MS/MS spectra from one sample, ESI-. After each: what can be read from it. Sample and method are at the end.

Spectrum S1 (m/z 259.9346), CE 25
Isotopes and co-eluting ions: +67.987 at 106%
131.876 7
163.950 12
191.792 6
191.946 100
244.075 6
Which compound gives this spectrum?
Reads as inorganic or metal-containing ion. Estimated probability 0.65. Observed at 279 s.

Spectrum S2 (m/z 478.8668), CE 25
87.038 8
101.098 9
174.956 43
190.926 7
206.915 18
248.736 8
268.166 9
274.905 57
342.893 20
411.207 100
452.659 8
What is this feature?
Reads as inorganic or metal-containing ion. Estimated probability 0.80. The spectrum may be mixed. Observed at 278 s.

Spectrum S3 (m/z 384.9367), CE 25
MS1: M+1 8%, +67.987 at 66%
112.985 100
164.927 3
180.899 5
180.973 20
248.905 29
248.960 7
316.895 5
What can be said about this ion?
Reads as inorganic or metal-containing ion. Estimated probability 0.80. Observed at 279 s.

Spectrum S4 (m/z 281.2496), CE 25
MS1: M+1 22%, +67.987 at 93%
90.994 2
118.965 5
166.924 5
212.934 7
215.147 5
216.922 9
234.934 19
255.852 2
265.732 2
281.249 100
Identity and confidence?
Best ion formula, uncertain: C18H33O2-. Observed at 279 s.

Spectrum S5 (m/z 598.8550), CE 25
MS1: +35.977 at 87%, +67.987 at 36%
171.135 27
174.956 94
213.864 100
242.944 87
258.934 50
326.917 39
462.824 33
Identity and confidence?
Reads as inorganic or metal-containing ion. Estimated probability 0.80. Observed at 280 s.

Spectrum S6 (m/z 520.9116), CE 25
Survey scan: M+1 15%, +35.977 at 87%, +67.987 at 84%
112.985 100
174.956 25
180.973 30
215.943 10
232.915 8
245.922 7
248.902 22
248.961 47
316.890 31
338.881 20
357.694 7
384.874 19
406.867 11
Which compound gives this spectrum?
Reads as inorganic or metal-containing ion. Estimated probability 0.80. Observed at 281 s.

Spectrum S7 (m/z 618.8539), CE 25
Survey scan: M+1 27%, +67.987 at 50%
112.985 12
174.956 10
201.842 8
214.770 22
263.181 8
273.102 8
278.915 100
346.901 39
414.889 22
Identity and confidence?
Reads as inorganic or metal-containing ion. Estimated probability 0.80. Observed at 279 s.

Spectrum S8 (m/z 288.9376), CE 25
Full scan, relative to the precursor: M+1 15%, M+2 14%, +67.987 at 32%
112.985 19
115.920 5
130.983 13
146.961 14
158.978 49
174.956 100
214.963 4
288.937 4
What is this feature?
Reads as inorganic or metal-containing ion. Estimated probability 0.80. Observed at 281 s.

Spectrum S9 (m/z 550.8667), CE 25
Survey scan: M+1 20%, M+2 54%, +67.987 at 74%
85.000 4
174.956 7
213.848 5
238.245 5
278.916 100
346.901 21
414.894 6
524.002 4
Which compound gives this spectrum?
Reads as inorganic or metal-containing ion. Estimated probability 0.80. Observed at 278 s.

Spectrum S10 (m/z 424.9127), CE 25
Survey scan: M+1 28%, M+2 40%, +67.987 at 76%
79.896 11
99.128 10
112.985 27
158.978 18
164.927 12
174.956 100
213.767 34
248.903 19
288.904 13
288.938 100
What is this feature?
Reads as inorganic or metal-containing ion. Estimated probability 0.80. Observed at 279 s.

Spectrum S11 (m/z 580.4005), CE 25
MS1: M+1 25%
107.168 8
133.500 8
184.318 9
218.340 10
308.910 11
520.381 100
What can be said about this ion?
Best ion formula, uncertain: C29H59NO8P-. Observed at 280 s.

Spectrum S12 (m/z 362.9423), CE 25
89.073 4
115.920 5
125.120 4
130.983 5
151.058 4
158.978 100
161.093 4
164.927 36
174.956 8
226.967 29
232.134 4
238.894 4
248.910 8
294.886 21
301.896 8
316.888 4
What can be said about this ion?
Reads as inorganic or metal-containing ion. Estimated probability 0.80. The spectrum may be mixed. Observed at 279 s.

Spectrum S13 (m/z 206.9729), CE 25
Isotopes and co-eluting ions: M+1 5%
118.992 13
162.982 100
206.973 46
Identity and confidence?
Reads as inorganic or metal-containing ion. A better scan would help confirm this. Estimated probability 0.78. Observed at 280 s.

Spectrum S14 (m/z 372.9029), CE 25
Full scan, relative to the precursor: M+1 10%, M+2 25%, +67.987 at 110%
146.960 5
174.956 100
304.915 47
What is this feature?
Reads as inorganic or metal-containing ion. Estimated probability 0.80. Observed at 279 s.

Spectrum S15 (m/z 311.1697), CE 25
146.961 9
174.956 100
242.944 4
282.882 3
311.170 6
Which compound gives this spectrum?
Best ion formula, uncertain: C17H27O3S-. The call may need more than this one scan. Much of the strong signal is not assigned to this ion. The spectrum may be mixed. Observed at 280 s.

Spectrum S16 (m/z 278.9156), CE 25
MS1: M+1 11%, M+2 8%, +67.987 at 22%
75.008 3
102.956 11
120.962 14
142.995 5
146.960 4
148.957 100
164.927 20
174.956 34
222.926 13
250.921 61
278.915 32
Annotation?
Reads as inorganic or metal-containing ion. Estimated probability 0.80. Observed at 280 s.

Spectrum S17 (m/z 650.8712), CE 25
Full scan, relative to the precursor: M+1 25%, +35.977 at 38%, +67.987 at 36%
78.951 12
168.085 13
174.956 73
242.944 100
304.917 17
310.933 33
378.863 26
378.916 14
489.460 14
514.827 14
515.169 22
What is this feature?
Reads as inorganic or metal-containing ion. A better scan would help confirm this. Estimated probability 0.78. Observed at 279 s.

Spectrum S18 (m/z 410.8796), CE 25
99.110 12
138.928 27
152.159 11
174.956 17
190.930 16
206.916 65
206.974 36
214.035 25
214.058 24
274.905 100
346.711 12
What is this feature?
Reads as inorganic or metal-containing ion. Estimated probability 0.80. The spectrum may be mixed. Observed at 280 s.

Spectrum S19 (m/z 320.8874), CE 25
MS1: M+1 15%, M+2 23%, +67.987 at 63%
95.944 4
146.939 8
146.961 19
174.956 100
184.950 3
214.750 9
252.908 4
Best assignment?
Reads as inorganic or metal-containing ion. Estimated probability 0.80. Observed at 281 s.

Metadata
Sample origin: Homo sapiens
Mass spectrometer: ABI Sciex 6600 TripleTOF
Genotype: circLARP2 knockout
Strain: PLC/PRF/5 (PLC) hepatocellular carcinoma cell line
Material: Cultured cells
Sample: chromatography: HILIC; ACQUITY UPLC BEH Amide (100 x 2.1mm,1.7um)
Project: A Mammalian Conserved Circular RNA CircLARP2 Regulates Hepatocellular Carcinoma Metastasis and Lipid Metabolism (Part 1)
